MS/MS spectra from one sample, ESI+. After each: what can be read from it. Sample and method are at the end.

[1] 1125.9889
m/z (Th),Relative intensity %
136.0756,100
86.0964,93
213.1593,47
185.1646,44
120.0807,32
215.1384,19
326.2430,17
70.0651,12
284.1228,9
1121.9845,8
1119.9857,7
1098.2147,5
Small ions: 136.0756 C8H10NO+, 120.0807 C8H10N+, 86.0964 C5H12N+, 70.0651 C4H8N+. Observed at 495 s.

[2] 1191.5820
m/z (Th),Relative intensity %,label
1191.5803,100,C60H79N12O14+ precursor
399.2134,86,C20H27N6O3+
155.0928,12,C6H11N4O+
249.1232,10,C13H17N2O3+
382.1866,8,C20H24N5O3+
277.1176,8,
362.2067,7,
390.2019,6,
501.2337,6,
680.2917,5,
512.2980,5,
Best ion formula, uncertain: C60H79N12O14+. Observed at 479 s.

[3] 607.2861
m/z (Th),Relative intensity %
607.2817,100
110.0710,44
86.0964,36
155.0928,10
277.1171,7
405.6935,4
Small ions: 110.0710 C5H8N3+, 86.0964 C5H12N+. Observed at 480 s.

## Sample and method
Organism or sample type: Orbicella faveolata
MS platform: impact II
Preparation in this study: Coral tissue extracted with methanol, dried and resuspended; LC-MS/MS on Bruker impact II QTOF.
Material: coral tissue extract
Setting: ECA
Time: Fall
Health: healthy (SCTLD absent)
Treatment: amoxicillin and epoxy
Study: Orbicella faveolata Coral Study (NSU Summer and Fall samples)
